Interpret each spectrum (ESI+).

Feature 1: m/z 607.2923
418.177:3 447.221:4 459.218:3 461.243:3 462.232:3 533.255:8[C33H33N4O3+ loss of C3H6O2] 534.248:3 535.267:10[C33H35N4O3+ loss of C3H4O2] 536.270:3 607.294:100[precursor]
Annotation?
Tentative composition C36H39N4O5+. A better scan would help confirm this. (p = 0.77). Elutes at 620 s.
Ranked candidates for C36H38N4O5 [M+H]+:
- C=CC1=C(C)C2=NC1=CC1=NC(=CC3=NC(=Cc4[nH]c(c(=C(C)O)c4C)=C2)C(C)=C3CCC(=O)OC)C(CCC(=O)OC)=C1C, p=0.15
- C=CC1=C(C)C2=NC1=Cc1[nH]c(c(=C(C)O)c1C)=CC1=NC(=CC3=NC(=C2)C(C)=C3CCC(=O)OC)C(CCC(=O)OC)=C1C, p=0.13
- C=Cc1c(C)c2cc3[nH]c(c(C)c3C=C)c(=O)c3nc(cc4[nH]c(cc1[nH]2)c(C)c4CCC(=O)OC)C(CCC(=O)OC)=C3C, p=0.08
- C=Cc1c(C)c2cc3nc(cc4[nH]c(cc5nc(cc1[nH]2)C1(C)OC51C=C)c(C)c4CCC(=O)OC)C(CCC(=O)OC)=C3C, p=0.07
- C=CC1=C(C)C2=NC1=CC1=C(O)C(C)(C=C)C(=CC3=NC(=CC4=NC(=C2)C(C)=C4CCC(=O)OC)C(CCC(=O)OC)=C3C)N1, p=0.04
- none of these, p=0.53

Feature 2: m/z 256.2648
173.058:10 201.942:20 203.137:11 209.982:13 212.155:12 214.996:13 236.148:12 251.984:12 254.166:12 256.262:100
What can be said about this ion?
Ion formula C16H34NO+; adduct and structure open. A better scan would help confirm this. Some main peaks are unassigned, so the spectrum may be mixed. Elutes at 549 s.

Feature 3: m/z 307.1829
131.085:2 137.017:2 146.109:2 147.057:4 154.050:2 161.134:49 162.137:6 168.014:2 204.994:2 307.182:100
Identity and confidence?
Ion formula C20H23N2O+; adduct and structure open. A better scan would help confirm this. Elutes at 495 s.

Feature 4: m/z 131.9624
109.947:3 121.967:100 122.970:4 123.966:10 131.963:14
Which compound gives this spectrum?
Reads as inorganic or metal-containing ion. A better scan would help confirm this. (p = 0.77). Elutes at 790 s.

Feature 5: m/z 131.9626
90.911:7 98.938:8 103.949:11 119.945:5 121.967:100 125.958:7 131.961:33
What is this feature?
Reads as inorganic or metal-containing ion. (p = 0.80). Elutes at 534 s.

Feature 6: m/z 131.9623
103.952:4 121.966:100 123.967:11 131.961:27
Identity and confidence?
Reads as inorganic or metal-containing ion. (p = 0.80). Elutes at 820 s.

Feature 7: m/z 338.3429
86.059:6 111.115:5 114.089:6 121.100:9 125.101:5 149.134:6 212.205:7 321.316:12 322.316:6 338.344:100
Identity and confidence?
Probably FA 22:1 amide, C22H43NO, as [M+H]+. Elutes at 683 s.

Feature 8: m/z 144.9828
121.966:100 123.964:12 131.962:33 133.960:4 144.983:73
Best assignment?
Tentative composition C5H2N2NaS+. A better scan would help confirm this. Some main peaks are unassigned, so the spectrum may be mixed. Elutes at 739 s.

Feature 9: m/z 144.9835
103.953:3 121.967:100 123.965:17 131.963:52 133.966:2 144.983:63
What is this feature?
Tentative composition C5H2N2NaS+. A better scan would help confirm this. Some main peaks are unassigned, so the spectrum may be mixed. Elutes at 491 s.

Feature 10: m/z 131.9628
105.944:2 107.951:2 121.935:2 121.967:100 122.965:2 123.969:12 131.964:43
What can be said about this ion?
Reads as inorganic or metal-containing ion. A better scan would help confirm this. (p = 0.74). Elutes at 629 s.

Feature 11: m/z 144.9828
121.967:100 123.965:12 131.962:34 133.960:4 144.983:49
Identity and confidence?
Tentative composition C2H7ClO3P+. A better scan would help confirm this. Some main peaks are unassigned, so the spectrum may be mixed. Elutes at 703 s.

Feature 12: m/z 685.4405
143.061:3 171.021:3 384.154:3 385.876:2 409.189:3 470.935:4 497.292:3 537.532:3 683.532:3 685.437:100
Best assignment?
Tentative composition C42H63NaO4P+. This ion alone may not settle the call. Elutes at 853 s.

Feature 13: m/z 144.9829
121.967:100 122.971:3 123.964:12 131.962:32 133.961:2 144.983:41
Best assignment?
Tentative composition C5H2N2NaS+. A better scan would help confirm this. Some main peaks are unassigned, so the spectrum may be mixed. Elutes at 592 s.

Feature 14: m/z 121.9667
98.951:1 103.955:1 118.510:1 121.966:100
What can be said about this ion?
Reads as inorganic or metal-containing ion. A better scan would help confirm this. (p = 0.77). Elutes at 793 s.

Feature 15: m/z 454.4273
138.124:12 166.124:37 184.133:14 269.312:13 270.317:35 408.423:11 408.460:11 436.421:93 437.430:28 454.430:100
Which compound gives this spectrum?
Precursor loses CH2O2 to 408.423. Elutes at 687 s.

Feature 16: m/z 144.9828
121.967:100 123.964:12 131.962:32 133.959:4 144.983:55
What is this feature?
Reads as inorganic or metal-containing ion. A better scan would help confirm this. (p = 0.74). Elutes at 843 s.

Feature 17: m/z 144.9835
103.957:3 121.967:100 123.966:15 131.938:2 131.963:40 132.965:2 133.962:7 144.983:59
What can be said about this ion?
Tentative composition C5H2N2NaS+. A better scan would help confirm this. Some main peaks are unassigned, so the spectrum may be mixed. Elutes at 465 s.

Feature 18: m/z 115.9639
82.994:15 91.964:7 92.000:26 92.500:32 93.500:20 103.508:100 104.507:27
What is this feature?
Reads as inorganic or metal-containing ion. A better scan would help confirm this. (p = 0.71). Elutes at 642 s.

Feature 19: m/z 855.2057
267.000:12[C7H7O11+] 299.059:11 355.071:34 356.073:14 357.070:10 371.101:32[C25H16NaO2+] 372.101:9 373.105:16 447.117:15 855.202:100[precursor]
Identity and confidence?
Tentative composition C42H40NaO18+. A better scan would help confirm this. (p = 0.77). Elutes at 805 s.

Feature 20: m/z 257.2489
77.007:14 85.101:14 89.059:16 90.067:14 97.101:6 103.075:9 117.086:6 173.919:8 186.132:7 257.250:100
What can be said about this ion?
Unknown. Elutes at 609 s.

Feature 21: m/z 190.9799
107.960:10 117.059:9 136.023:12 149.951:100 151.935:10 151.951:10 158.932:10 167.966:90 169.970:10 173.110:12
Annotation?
Reads as inorganic or metal-containing ion. A better scan would help confirm this. (p = 0.78). Elutes at 588 s.

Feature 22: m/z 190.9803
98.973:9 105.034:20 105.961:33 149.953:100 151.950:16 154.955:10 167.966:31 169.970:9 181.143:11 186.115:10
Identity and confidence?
Reads as inorganic or metal-containing ion. A better scan would help confirm this. (p = 0.74). Elutes at 516 s.

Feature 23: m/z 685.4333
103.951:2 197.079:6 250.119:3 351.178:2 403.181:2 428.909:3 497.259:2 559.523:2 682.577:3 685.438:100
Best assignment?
Tentative composition C42H63NaO4P+. This ion alone may not settle the call. Elutes at 852 s.

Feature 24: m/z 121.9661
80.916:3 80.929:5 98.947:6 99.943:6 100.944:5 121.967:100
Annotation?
Reads as inorganic or metal-containing ion. A better scan would help confirm this. (p = 0.74). Elutes at 476 s.

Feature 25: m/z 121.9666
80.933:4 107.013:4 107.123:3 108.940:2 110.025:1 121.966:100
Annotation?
Reads as inorganic or metal-containing ion. A better scan would help confirm this. (p = 0.71). Elutes at 570 s.

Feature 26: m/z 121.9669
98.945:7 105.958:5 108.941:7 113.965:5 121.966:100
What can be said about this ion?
Reads as inorganic or metal-containing ion. A better scan would help confirm this. (p = 0.74). Elutes at 539 s.

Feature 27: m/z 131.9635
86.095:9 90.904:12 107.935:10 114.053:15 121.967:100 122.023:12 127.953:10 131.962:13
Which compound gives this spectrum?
Reads as inorganic or metal-containing ion. A better scan would help confirm this. (p = 0.62). Elutes at 477 s.

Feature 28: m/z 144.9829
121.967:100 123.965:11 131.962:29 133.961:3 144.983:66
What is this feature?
Reads as inorganic or metal-containing ion. A better scan would help confirm this. (p = 0.62). Elutes at 797 s.

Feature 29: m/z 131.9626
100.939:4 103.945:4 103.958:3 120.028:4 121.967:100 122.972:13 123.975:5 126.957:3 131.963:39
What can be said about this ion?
Reads as inorganic or metal-containing ion. (p = 0.80). Elutes at 598 s.

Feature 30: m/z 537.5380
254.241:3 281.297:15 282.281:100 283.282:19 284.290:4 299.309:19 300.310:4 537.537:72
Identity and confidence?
Ion formula C34H69N2O2+; adduct and structure open. A better scan would help confirm this. Elutes at 801 s.

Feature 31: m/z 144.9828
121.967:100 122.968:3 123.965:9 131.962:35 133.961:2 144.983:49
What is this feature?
Tentative composition C2H7ClO3P+. A better scan would help confirm this. Some main peaks are unassigned, so the spectrum may be mixed. Elutes at 529 s.

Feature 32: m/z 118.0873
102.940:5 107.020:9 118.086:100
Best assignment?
Ion formula C5H12NO2+; adduct and structure open. A better scan would help confirm this. Elutes at 481 s.

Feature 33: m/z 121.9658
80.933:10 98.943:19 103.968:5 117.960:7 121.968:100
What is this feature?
Reads as inorganic or metal-containing ion. A better scan would help confirm this. (p = 0.75). Elutes at 507 s.

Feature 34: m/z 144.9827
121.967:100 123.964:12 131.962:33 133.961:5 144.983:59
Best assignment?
Tentative composition C5H2N2NaS+. A better scan would help confirm this. Some main peaks are unassigned, so the spectrum may be mixed. Elutes at 622 s.

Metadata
Source: Citrus sinensis
Acquired on: maXis 4G
This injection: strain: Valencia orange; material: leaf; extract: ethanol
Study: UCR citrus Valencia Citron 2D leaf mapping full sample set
